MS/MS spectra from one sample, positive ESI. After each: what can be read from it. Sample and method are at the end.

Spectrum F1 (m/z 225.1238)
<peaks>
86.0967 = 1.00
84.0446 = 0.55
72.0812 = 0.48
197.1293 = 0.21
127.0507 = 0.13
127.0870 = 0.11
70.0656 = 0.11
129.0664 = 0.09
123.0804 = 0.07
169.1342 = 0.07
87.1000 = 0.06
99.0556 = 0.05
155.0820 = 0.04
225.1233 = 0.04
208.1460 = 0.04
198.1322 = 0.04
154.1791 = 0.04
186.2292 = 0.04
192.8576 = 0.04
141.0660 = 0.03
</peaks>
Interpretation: Ion C11H17N2O3+, likely [M+H]+ of C11H16N2O3; structure open. Class: Carboxylic acids and derivatives. Eluted at 1.5 min.
Peaks: 70.0656 = C4H8N+; 72.0812 = C4H10N+; 84.0446 = C4H6NO+; 86.0967 = C5H12N+; 99.0556 = C4H7N2O+; 127.0507 = C5H7N2O2+ (loss of C6H10O); 127.0870 = C6H11N2O+ (loss of C5H6O2); 129.0664 = C5H9N2O2+ (loss of C6H8O); 155.0820 = C7H11N2O2+ (loss of C4H6O); 169.1342 = C9H17N2O+ (loss of C2O2); 197.1293 = C10H17N2O2+ (loss of CO); 225.1233 = C11H17N2O3+ (precursor)

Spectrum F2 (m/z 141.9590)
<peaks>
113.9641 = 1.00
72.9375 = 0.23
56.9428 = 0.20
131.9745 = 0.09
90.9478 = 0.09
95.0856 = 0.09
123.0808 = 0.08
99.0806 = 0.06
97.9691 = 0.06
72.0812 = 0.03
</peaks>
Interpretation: Reads as iron adduct ion (FeC3H4NO2+). Eluted at 1.5 min.

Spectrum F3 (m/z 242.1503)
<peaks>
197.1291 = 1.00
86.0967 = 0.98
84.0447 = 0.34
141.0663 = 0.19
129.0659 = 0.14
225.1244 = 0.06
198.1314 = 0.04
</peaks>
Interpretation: Tentatively CC(C)CC1NC(=O)C(CCC(N)=O)NC1=O or a related isomer (C11H19N3O3, [M+H]+). Eluted at 1.5 min.
Chance of each structure for C11H19N3O3 [M+H]+: CC(C)CC1NC(=O)C(CCC(N)=O)NC1=O 0.51; CC(C)CC(NC(=O)C1CCC(=O)N1)C(N)=O 0.14; something else 0.35
Peaks: 84.0447 = C4H6NO+; 86.0967 = C5H12N+; 129.0659 = C5H9N2O2+; 141.0663 = C6H9N2O2+; 197.1291 = C10H17N2O2+ (loss of CH3NO); 225.1244 = C11H17N2O3+ (loss of NH3)

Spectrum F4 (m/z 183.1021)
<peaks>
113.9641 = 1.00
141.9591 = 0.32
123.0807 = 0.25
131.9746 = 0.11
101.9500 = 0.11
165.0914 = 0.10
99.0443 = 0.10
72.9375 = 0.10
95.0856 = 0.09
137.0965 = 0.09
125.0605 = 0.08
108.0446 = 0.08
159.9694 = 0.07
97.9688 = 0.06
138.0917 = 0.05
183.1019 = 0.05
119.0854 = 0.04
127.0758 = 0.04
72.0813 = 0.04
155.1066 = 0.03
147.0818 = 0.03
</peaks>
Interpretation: Ion C10H15O3+, likely [M+H]+ of C10H14O3; structure open. Much of the strong signal is not assigned to this ion. Eluted at 1.6 min.

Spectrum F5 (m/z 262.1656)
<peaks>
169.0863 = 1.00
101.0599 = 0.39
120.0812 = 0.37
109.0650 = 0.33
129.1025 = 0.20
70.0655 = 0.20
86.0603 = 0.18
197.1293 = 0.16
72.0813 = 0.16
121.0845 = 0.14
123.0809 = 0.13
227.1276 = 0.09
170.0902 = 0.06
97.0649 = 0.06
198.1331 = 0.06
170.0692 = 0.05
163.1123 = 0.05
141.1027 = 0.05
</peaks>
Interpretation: Best ion formula, uncertain: C12H24NO5+. Eluted at 1.6 min.
Peaks: 97.0649 = C6H9O+; 101.0599 = C5H9O2+; 109.0650 = C7H9O+; 163.1123 = C11H15O+ (loss of CH9NO4); 169.0863 = C9H13O3+ (loss of C3H11NO2); 227.1276 = C12H19O4+ (loss of H2O + NH3)

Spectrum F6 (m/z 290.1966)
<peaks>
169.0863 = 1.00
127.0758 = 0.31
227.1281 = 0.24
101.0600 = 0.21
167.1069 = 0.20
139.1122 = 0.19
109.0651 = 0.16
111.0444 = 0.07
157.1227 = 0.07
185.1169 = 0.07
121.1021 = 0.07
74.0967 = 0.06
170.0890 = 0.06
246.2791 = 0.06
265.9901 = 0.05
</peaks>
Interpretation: Best ion formula, uncertain: C14H28NO5+. Much of the strong signal is not assigned to this ion. Eluted at 1.6 min.

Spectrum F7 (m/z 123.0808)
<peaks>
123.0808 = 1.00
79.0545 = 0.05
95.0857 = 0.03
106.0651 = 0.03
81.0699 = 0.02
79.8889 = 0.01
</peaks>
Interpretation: Ion C8H11O+, likely [M+H]+ of C8H10O; structure open. Eluted at 1.6 min.
Chance of each structure for C8H10O [M+H]+: bicyclo[3.1.1]hept-3-ene-2-carbaldehyde, O=CC1C=CC2CC1C2 0.08; 2-cyclohexa-2,4-dien-1-ylacetaldehyde, O=CCC1C=CC=CC1 0.07; spiro[2.5]oct-1-en-6-one, O=C1CCC2(C=C2)CC1 0.06; 2-cyclohexa-2,5-dien-1-ylacetaldehyde, O=CCC1C=CCC=C1 0.05; something else 0.74
Peaks: 79.0545 = C6H7+ (loss of C2H4O); 81.0699 = C6H9+ (loss of C2H2O); 95.0857 = C7H11+ (loss of CO)

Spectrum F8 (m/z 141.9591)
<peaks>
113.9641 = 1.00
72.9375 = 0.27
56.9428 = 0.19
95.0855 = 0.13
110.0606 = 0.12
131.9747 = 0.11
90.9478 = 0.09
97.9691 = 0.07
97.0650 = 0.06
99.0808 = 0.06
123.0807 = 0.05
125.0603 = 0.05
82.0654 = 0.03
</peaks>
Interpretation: Reads as iron adduct ion (FeC3H4NO2+). Eluted at 1.6 min.

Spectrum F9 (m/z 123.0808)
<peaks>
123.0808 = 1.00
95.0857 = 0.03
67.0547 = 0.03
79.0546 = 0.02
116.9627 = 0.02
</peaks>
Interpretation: Ion C8H11O+, likely [M+H]+ of C8H10O; structure open. Eluted at 1.6 min.
Chance of each structure for C8H10O [M+H]+: cyclohepta-2,4-diene-1-carbaldehyde, O=CC1C=CC=CCC1 0.09; 2,3-dimethylhex-2-en-4-ynal, CC#CC(C)=C(C)C=O 0.05; 3-(cyclopenten-1-yl)prop-2-enal, O=CC=CC1=CCCC1 0.05; 4,4-dimethylcyclohex-2-yn-1-one, CC1(C)C#CC(=O)CC1 0.04; 3-cyclopent-3-en-1-ylidenepropanal, O=CCC=C1CC=CC1 0.04; something else 0.73
Peaks: 67.0547 = C5H7+ (loss of C3H4O); 79.0546 = C6H7+ (loss of C2H4O); 95.0857 = C7H11+ (loss of CO)

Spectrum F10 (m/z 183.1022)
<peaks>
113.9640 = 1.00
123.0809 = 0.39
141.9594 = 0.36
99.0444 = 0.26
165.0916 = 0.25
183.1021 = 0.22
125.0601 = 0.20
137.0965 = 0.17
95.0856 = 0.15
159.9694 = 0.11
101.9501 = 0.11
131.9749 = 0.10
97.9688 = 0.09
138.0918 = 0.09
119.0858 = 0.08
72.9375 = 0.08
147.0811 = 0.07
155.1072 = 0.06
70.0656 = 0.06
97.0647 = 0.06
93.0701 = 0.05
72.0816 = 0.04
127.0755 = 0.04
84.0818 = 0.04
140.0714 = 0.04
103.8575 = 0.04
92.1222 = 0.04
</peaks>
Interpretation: Ion C10H15O3+, likely [M+H]+ of C10H14O3; structure open. Eluted at 1.6 min.

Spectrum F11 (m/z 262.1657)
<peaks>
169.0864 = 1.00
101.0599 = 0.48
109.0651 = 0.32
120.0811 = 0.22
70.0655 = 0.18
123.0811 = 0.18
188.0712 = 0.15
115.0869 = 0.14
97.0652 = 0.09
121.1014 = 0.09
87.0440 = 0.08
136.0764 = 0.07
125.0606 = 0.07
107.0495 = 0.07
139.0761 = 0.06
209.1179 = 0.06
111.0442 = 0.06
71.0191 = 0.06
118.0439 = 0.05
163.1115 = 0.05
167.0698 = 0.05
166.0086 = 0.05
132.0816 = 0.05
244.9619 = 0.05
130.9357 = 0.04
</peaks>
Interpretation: Best ion formula, uncertain: C12H24NO5+. Eluted at 1.7 min.
Peaks: 87.0440 = C4H7O2+; 97.0652 = C6H9O+; 101.0599 = C5H9O2+; 107.0495 = C7H7O+; 109.0651 = C7H9O+; 111.0442 = C6H7O2+; 121.1014 = C9H13+; 125.0606 = C7H9O2+; 139.0761 = C8H11O2+; 163.1115 = C11H15O+ (loss of CH9NO4); 167.0698 = C9H11O3+ (loss of C3H13NO2); 169.0864 = C9H13O3+ (loss of C3H11NO2); 209.1179 = C12H17O3+ (loss of 2 H2O + NH3)

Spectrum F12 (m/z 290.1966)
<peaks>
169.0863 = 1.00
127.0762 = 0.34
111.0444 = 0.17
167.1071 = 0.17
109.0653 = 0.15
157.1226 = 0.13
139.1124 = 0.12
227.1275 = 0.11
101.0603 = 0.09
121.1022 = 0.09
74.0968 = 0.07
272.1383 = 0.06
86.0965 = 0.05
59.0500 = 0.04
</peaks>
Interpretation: Best ion formula, uncertain: C14H28NO5+. Much of the strong signal is not assigned to this ion. Eluted at 1.7 min.

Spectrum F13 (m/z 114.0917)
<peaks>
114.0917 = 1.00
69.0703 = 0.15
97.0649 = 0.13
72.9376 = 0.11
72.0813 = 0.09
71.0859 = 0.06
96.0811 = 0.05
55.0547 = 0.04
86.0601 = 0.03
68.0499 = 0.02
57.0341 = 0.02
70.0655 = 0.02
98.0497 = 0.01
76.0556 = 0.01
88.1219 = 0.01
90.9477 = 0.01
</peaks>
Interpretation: Ion C6H12NO+, likely [M+H]+ of C6H11NO; structure open. Eluted at 1.7 min.
Peaks: 55.0547 = C4H7+ (loss of C2H5NO); 57.0341 = C3H5O+ (loss of C3H7N); 68.0499 = C4H6N+ (loss of C2H6O); 69.0703 = C5H9+ (loss of CH3NO); 70.0655 = C4H8N+ (loss of C2H4O); 71.0859 = C5H11+ (loss of HNCO); 72.0813 = C4H10N+ (loss of C2H2O); 86.0601 = C4H8NO+ (loss of C2H4); 96.0811 = C6H10N+ (loss of H2O); 97.0649 = C6H9O+ (loss of NH3); 114.0917 = C6H12NO+ (precursor)

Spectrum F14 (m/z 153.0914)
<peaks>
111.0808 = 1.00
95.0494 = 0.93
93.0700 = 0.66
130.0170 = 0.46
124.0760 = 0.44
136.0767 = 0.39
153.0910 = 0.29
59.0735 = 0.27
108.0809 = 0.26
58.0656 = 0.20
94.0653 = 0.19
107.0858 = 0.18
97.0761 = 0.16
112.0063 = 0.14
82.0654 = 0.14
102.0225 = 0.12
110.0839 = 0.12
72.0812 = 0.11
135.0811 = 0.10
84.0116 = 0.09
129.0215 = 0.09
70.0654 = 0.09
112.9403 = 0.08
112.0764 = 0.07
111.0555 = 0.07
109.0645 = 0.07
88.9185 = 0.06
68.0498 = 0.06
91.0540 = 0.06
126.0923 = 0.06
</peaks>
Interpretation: Ion formula C9H13O2+; adduct and structure open. A better scan would help confirm this. Eluted at 1.7 min.

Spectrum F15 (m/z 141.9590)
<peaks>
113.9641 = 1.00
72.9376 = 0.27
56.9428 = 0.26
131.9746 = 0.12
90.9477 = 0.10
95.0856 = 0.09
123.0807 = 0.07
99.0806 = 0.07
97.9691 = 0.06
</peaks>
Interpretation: Reads as iron adduct ion (FeC3H4NO2+). Eluted at 1.7 min.

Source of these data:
Species: Homo sapiens
Instrument: Q Exactive
Study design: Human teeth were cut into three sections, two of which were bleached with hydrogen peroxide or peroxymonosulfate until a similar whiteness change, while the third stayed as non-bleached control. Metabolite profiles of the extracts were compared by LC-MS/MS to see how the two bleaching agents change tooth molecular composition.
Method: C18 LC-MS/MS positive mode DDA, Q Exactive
Material: tooth crown (enamel and dentin)
Treatment: peroxymonosulfate bleaching
Project: phase 3 300 human teeth samples
MassIVE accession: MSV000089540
